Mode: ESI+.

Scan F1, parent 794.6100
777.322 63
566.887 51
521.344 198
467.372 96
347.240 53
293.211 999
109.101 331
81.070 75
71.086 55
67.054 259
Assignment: By mass alone: 109.101 C8H13+, 81.070 C6H9+, 71.086 C5H11+, 67.054 C5H7+. Elutes at 9.9 min.

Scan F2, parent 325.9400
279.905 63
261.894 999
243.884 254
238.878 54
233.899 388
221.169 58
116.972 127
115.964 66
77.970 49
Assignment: Likely inorganic or metal-containing ion. Elutes at 9.7 min.

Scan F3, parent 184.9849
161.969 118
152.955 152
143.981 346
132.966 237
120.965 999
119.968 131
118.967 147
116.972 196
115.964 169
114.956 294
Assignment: Likely inorganic or metal-containing ion. Elutes at 9.6 min.

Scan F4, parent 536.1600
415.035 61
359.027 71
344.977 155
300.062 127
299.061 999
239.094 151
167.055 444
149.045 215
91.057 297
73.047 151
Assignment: Likely siloxane background ion. Elutes at 10.0 min.

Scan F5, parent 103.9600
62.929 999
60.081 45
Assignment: Likely inorganic or metal-containing ion. A better scan would help confirm this. Elutes at 9.9 min.

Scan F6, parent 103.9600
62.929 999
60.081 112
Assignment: Likely inorganic or metal-containing ion. A better scan would help confirm this. Elutes at 9.4 min.

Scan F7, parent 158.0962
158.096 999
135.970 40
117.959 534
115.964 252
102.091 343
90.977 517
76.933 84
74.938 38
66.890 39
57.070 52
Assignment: Likely inorganic or metal-containing ion. A better scan would help confirm this. Elutes at 9.9 min.

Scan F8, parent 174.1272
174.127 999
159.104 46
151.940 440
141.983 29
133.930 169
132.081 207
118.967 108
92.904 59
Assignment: The ion is C12H16N+. A better scan would help confirm this. Elutes at 9.5 min.

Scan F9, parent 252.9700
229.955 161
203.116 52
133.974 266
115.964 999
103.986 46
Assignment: Likely inorganic or metal-containing ion. Elutes at 9.7 min.

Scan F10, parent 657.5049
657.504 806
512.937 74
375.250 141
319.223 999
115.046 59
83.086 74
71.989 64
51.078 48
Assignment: Best ion formula, uncertain: C39H70NaO6+. Elutes at 10.1 min.
Peak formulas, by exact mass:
  m/z 83.086 C6H11+
  m/z 319.223 C18H32NaO3+
  m/z 375.250 C21H36NaO4+
  m/z 657.504 C39H70NaO6+ (precursor)

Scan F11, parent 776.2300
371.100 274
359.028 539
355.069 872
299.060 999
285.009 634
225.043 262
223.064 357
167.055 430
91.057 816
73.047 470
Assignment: Likely siloxane background ion. Elutes at 9.6 min.

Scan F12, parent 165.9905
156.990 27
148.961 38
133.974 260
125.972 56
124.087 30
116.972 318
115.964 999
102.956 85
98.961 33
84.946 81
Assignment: Likely inorganic or metal-containing ion. Elutes at 9.7 min.

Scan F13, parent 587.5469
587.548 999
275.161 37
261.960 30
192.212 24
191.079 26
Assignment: The ion is C36H72N2NaO2+. Another ion of the same compound would help confirm this. Elutes at 9.5 min.

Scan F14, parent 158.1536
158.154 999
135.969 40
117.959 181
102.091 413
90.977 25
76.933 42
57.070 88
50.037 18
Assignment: Likely formula C9H19NO ([M+H]+, ion C9H20NO+). Elutes at 9.4 min.
Peak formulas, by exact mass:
  m/z 57.070 C4H9+ (C5H11NO lost)
  m/z 102.091 C5H12NO+ (C4H8 lost)
  m/z 158.154 C9H20NO+ (precursor)

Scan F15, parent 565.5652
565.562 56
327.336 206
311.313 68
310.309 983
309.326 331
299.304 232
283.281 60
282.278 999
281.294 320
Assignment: [M+H]+ of C36H72N2O2; probably N-[2-(hexadecanoylamino)ethyl]octadecanamide, CCCCCCCCCCCCCCCCCC(=O)NCCNC(=O)CCCCCCCCCCCCCCC or a near isomer. Elutes at 9.5 min.
Ranked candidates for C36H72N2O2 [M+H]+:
  N-[2-(hexadecanoylamino)ethyl]octadecanamide, CCCCCCCCCCCCCCCCCC(=O)NCCNC(=O)CCCCCCCCCCCCCCC (0.73)
  not listed (0.27)
Peak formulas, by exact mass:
  m/z 281.294 C18H37N2+
  m/z 282.278 C18H36NO+
  m/z 299.304 C18H39N2O+
  m/z 309.326 C20H41N2+
  m/z 310.309 C20H40NO+
  m/z 327.336 C20H43N2O+
  m/z 565.562 C36H73N2O2+ (precursor)

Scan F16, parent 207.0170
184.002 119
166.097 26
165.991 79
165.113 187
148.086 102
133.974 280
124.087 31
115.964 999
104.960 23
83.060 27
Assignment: Likely inorganic or metal-containing ion. A better scan would help confirm this. Elutes at 9.4 min.

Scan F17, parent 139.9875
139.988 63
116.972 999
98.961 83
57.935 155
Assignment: Likely inorganic or metal-containing ion. Elutes at 9.6 min.

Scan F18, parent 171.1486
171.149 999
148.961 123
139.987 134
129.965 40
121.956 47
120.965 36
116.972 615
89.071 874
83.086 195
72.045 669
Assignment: [M+H]+ of C9H18N2O; best candidate, uncertain: 3-Cyclohexyl-1,1-dimethylurea, CN(C)C(=O)NC1CCCCC1. Elutes at 9.7 min.
Ranked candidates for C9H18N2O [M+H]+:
  3-Cyclohexyl-1,1-dimethylurea, CN(C)C(=O)NC1CCCCC1 (0.56)
  not listed (0.44)
Peak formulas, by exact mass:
  m/z 72.045 C3H6NO+ (C6H13N lost)
  m/z 83.086 C6H11+ (C3H8N2O lost)
  m/z 89.071 C3H9N2O+ (C6H10 lost)
  m/z 171.149 C9H19N2O+ (precursor)

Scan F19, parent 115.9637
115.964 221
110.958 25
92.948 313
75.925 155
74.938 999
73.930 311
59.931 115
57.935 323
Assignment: Likely inorganic or metal-containing ion. Elutes at 9.6 min.

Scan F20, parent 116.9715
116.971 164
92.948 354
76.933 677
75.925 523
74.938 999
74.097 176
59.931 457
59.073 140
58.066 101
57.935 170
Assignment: Likely inorganic or metal-containing ion. Elutes at 9.5 min.

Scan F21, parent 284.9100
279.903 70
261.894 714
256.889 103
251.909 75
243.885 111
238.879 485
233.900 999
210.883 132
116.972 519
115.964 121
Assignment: Likely inorganic or metal-containing ion. Elutes at 9.9 min.

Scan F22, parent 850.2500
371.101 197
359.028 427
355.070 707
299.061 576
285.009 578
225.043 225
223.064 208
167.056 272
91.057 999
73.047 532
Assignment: Likely siloxane background ion. Elutes at 9.9 min.

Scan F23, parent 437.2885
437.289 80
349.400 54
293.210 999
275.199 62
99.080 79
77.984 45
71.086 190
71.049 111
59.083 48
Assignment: Formula candidates: C25H41O6+ (69% of fragment height). Top candidate: [M+H]+ of C25H40O6. Assuming C25H41O6+: main product ions: 293.210 C18H29O3+, 99.080 C6H11O+, 71.086 C5H11+, 71.049 C4H7O+. Elutes at 10.0 min.

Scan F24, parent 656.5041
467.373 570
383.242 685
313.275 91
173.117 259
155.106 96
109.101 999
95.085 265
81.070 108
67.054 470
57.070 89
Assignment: Likely formula C37H66O8 ([M+NH4]+, ion C37H70NO8+). Class: Glycerolipids. Elutes at 9.5 min.
Peak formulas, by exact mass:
  m/z 57.070 C4H9+
  m/z 67.054 C5H7+
  m/z 81.070 C6H9+
  m/z 95.085 C7H11+
  m/z 109.101 C8H13+
  m/z 155.106 C9H15O2+
  m/z 173.117 C9H17O3+
  m/z 383.242 C21H35O6+
  m/z 467.373 C28H51O5+ (C9H19NO3 lost)

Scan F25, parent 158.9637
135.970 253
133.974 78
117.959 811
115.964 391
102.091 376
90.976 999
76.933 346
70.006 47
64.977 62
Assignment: Likely inorganic or metal-containing ion. Elutes at 9.9 min.

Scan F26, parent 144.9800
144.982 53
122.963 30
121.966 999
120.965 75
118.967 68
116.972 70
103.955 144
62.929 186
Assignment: Likely inorganic or metal-containing ion. Elutes at 9.6 min.

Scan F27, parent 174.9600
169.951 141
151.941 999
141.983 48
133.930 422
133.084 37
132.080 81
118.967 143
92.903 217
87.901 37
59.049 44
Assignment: Likely inorganic or metal-containing ion. Elutes at 9.6 min.

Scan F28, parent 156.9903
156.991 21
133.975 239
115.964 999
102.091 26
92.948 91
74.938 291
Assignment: Likely inorganic or metal-containing ion. Elutes at 9.6 min.

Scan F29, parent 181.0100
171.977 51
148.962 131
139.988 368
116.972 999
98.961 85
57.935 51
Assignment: Likely inorganic or metal-containing ion. Elutes at 9.8 min.

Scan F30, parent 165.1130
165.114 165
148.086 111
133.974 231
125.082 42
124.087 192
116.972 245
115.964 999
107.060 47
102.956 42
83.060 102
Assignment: Best ion formula, uncertain: C8H13N4+. A better scan would help confirm this. Some main peaks are unassigned, so the spectrum may be mixed. Elutes at 10.1 min.

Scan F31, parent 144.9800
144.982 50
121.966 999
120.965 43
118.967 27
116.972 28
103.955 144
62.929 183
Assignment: Likely inorganic or metal-containing ion. Elutes at 10.1 min.

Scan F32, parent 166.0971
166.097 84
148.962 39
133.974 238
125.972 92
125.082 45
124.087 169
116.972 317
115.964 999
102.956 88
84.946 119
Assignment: Best ion formula, uncertain: C8H12N3O+. The call may need more than this one scan. Some main peaks are unassigned, so the spectrum may be mixed. Elutes at 9.9 min.

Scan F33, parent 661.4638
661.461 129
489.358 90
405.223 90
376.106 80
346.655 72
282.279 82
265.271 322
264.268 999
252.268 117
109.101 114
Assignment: The ion is C37H66NaO8+. Another ion of the same compound would help confirm this. Some main peaks are unassigned, so the spectrum may be mixed. Elutes at 9.5 min.

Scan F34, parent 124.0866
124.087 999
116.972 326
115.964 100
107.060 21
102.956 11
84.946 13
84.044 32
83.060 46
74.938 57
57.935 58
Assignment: Likely inorganic or metal-containing ion. Elutes at 9.7 min.

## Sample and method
Species: Mus musculus
MS platform: Q Exactive
Preparation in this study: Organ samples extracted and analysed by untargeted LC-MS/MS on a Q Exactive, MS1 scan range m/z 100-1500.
Material: thymus
Sex: female
Study: ABX 3D Mouse Plates 22-28
Keywords: 3DMouse
MassIVE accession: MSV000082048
